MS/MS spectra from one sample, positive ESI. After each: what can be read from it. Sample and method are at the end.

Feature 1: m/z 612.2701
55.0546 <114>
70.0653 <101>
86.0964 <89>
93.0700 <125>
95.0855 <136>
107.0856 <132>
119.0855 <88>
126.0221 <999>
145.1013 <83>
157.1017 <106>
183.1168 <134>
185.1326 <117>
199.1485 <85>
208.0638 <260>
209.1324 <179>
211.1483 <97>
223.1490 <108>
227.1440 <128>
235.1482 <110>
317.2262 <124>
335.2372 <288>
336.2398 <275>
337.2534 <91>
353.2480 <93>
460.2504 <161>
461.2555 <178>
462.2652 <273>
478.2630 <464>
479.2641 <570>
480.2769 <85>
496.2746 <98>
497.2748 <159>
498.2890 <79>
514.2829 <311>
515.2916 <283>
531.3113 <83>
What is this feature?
Ion C26H47N2O10S2+, likely [M+NH4]+ of C26H43NO10S2; structure open. The selected precursor is its M+1 isotope peak. Observed at 307 s.

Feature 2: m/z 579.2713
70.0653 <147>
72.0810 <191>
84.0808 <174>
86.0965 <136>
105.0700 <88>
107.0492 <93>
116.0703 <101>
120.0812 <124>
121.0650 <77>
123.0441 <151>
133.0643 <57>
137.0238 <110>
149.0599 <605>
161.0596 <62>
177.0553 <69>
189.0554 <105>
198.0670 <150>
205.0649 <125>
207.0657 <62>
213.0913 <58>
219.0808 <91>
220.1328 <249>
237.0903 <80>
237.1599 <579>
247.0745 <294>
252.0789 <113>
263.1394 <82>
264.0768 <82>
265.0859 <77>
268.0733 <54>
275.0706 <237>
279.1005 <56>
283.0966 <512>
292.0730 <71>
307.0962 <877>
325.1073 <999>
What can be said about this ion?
Fragment formulas: 325.1073 C19H17O5+, 307.0962 C19H15O4+, 149.0599 C9H9O2+. Ion formula probably C32H39N2O8+. Observed at 272 s.

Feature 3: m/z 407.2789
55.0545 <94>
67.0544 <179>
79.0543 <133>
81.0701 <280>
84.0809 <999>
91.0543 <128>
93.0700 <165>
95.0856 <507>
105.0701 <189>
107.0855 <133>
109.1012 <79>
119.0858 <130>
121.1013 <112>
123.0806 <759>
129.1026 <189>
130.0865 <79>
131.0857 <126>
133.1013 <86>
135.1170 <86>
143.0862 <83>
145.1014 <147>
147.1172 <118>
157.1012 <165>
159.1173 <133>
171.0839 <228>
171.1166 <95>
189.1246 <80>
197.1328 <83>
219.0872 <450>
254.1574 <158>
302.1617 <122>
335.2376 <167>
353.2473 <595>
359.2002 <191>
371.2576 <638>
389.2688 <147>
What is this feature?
Losses from the precursor: H2O to 389.2688, 2 H2O to 371.2576, 3 H2O to 353.2473. Small ions: 123.0806 C8H11O+, 95.0856 C7H11+, 84.0809 C5H10N+. Often a marker: 84.0809 (lysine or pipecolate immonium); isomers are possible. Observed at 320 s.

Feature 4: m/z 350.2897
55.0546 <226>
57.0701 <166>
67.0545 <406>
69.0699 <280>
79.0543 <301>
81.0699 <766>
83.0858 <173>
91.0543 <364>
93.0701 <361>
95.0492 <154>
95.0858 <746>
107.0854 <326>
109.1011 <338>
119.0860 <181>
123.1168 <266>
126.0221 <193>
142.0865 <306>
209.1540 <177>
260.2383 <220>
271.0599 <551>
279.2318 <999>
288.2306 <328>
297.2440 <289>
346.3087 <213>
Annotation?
Composition C18H40NO5+; not identified further. Likely class: Fatty Acyls. A better scan would help confirm this. Observed at 324 s.

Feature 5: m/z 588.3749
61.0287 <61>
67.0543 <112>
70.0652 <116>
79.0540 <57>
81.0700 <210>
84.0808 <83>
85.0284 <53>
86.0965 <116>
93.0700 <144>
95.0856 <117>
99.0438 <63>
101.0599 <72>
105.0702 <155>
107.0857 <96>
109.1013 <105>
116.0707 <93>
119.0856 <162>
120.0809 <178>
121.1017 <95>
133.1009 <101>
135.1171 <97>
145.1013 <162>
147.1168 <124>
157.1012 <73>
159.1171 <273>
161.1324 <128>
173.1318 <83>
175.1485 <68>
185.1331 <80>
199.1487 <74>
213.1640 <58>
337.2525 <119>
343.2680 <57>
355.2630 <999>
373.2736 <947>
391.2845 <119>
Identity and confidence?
Composition C30H54NO10+; not identified further. Likely class: Steroids and steroid derivatives. Observed at 305 s.

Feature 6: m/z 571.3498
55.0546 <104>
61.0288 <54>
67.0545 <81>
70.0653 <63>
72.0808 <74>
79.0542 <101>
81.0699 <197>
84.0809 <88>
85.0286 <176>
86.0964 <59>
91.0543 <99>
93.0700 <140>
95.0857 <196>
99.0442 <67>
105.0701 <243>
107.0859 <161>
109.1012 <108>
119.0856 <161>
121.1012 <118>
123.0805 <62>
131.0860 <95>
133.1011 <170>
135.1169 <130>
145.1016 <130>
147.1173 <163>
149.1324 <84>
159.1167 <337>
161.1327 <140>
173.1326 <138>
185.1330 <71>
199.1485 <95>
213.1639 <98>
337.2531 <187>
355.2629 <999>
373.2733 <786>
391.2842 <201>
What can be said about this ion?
Losses from the precursor: C6H12O6 to 391.2842. Main product ions: 391.2842 C24H39O4+, 373.2733 C24H37O3+, 159.1167 C12H15+, 105.0701 C8H9+. Ion C30H51O10+, likely [M+H]+ of C30H50O10; structure open. Likely class: Steroids and steroid derivatives. Observed at 309 s.
Ranked candidates for C30H50O10 [M+H]+: CC(CCC(=O)O)C1CCC2C3C(O)C(O)C4CC(OC5OC(CO)C(O)C(O)C5O)CCC4(C)C3CCC12C: 10%; CC(CCC(=O)O)C1CCC2C3C(O)C(OC4OC(CO)C(O)C(O)C4O)C4CC(O)CCC4(C)C3CCC12C (in silico): 6%; none of these: 84%

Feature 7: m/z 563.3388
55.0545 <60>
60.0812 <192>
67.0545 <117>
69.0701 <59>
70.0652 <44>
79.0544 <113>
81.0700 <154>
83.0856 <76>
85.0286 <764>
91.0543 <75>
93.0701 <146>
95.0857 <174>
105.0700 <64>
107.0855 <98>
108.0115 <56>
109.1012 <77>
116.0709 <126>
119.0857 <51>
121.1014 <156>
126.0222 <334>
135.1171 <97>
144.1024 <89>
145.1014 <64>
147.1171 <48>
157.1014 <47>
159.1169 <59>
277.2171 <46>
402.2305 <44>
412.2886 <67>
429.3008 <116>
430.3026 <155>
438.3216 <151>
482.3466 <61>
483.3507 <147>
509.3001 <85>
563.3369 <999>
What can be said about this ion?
Peaks explained: 126.0222 C2H8NO3S+, 121.1014 C9H13+, 95.0857 C7H11+, 85.0286 C4H5O2+, 81.0700 C6H9+, 60.0812 C3H10N+. Ion C27H51N2O8S+, likely [M+H]+ of C27H50N2O8S; structure open. Observed at 338 s.
Ranked candidates for C27H50N2O8S [M+H]+: C[N+](C)(C)CC(CC(=O)[O-])OC(=O)CCCCCCCC=CCCCCCCCC(=O)NCCS(=O)(=O)O (in silico): 19%; none of these: 81%

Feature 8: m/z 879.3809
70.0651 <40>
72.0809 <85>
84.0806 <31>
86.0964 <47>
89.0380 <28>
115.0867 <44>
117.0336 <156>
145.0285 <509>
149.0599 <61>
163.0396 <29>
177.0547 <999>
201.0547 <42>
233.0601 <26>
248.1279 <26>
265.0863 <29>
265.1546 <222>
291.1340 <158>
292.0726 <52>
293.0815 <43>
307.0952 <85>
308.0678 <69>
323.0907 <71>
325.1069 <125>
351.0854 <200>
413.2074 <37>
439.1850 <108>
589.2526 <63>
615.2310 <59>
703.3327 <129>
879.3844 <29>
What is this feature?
Ion C48H55N4O12+, likely [M+H]+ of C48H54N4O12; structure open. Observed at 316 s.

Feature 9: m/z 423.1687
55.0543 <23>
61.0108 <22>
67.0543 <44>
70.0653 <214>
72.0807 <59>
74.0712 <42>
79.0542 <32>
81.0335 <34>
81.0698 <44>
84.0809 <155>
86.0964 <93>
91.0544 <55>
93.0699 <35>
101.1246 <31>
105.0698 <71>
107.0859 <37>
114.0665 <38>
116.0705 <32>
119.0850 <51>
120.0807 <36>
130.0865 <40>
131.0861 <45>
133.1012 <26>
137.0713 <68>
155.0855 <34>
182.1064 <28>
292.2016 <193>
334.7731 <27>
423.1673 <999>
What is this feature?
Ion formula probably C22H28KN2O4+. Another ion of the same compound would help confirm this. Observed at 275 s.

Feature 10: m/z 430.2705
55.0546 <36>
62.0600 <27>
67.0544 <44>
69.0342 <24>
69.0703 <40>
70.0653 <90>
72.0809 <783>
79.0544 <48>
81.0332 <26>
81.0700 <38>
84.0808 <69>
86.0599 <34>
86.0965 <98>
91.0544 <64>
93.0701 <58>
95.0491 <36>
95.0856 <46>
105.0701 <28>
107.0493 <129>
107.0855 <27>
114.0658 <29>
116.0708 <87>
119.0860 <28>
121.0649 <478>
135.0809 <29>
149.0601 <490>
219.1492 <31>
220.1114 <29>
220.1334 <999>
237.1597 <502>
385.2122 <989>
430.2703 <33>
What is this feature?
Losses from the precursor: C2H7N to 385.2122. Small ions: 121.0649 C8H9O+, 107.0493 C7H7O+, 72.0809 C4H10N+. Tentative formulas, best first: C24H36N3O4+ (score 0.56, explains 100%). Top candidate: [M+H]+ of C24H35N3O4. Observed at 278 s.

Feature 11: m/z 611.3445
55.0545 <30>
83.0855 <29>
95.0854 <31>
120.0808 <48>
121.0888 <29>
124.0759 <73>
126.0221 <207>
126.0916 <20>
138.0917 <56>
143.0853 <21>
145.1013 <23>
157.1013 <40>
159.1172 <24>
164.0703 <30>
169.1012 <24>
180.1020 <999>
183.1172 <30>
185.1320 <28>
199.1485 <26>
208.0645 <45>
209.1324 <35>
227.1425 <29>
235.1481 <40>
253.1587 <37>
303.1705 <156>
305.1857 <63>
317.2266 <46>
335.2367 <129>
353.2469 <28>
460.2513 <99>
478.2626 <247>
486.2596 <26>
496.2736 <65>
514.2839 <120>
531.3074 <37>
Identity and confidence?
Ion formula probably C33H47N4O7+. Another ion of the same compound would help confirm this. Observed at 319 s.

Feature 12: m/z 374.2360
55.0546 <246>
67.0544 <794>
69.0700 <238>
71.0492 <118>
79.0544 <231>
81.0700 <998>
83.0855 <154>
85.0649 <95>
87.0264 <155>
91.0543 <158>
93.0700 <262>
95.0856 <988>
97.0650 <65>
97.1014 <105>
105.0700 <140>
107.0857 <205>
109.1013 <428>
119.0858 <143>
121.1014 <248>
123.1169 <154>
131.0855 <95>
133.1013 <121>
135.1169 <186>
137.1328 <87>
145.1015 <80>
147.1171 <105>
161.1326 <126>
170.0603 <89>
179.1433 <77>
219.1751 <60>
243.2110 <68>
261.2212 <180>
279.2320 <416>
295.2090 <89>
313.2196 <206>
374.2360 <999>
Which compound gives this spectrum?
Small ions: 95.0856 C7H11+, 81.0700 C6H9+, 67.0544 C5H7+. Tentative formulas, best first: C19H36NO4S+ (score 0.84, explains 100%). Top candidate: [M+H]+ of C19H35NO4S. Observed at 290 s.

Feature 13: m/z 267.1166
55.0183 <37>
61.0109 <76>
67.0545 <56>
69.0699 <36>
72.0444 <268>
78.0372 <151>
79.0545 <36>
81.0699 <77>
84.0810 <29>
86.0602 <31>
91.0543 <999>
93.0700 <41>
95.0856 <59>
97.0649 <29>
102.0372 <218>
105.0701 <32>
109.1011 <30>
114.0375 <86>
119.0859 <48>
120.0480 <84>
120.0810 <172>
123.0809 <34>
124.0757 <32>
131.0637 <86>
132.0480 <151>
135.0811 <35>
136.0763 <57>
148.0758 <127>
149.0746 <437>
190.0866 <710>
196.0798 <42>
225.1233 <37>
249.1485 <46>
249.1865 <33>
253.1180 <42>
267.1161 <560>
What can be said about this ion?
[M+H]+ of C13H18N2O2S; best candidate, uncertain: 3-[(2-phenylacetyl)amino]-N-(2-sulfanylethyl)propanamide, O=C(CCNC(=O)Cc1ccccc1)NCCS. Observed at 304 s.
Ranked candidates for C13H18N2O2S [M+H]+: 3-[(2-phenylacetyl)amino]-N-(2-sulfanylethyl)propanamide, O=C(CCNC(=O)Cc1ccccc1)NCCS: 63%; none of these: 37%

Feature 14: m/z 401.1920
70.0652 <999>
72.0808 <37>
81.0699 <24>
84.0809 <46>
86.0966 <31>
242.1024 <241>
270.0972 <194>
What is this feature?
Tentative formulas, best first: C18H29N2O8+ (score 0.66, explains 95%). Assuming C18H29N2O8+: main product ions: 242.1024 C11H16NO5+, 70.0652 C4H8N+. Observed at 278 s.

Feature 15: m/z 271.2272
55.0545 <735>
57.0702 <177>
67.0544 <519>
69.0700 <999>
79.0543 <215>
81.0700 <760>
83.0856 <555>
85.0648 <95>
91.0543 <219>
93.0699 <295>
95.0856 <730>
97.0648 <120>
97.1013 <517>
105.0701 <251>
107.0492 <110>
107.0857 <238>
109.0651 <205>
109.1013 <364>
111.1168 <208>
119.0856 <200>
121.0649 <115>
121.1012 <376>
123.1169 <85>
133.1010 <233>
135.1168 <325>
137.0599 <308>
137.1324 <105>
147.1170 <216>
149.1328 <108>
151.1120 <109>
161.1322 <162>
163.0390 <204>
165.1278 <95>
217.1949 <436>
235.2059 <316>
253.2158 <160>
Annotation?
Losses from the precursor: H2O to 253.2158, 2 H2O to 235.2059, 3 H2O to 217.1949. Main product ions: 81.0700 C6H9+, 69.0700 C5H9+. Composition C16H31O3+; not identified further. Observed at 334 s.

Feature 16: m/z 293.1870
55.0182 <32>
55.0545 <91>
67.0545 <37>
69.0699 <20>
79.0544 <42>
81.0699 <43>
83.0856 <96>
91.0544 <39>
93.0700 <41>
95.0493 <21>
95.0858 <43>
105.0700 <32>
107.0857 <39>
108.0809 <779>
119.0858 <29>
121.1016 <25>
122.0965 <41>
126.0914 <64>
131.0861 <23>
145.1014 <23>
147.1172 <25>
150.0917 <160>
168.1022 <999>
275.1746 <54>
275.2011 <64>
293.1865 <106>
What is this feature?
Composition C16H25N2O3+; not identified further. A better scan would help confirm this. Observed at 305 s.

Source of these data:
Organism or sample type: Mus musculus
Instrument: Q Exactive
Sample metadata: material: feces; method: Q Exactive; strain: C57BL/6J
Study: Hyperglycemic Gut Antibiotic Resilience
Accession: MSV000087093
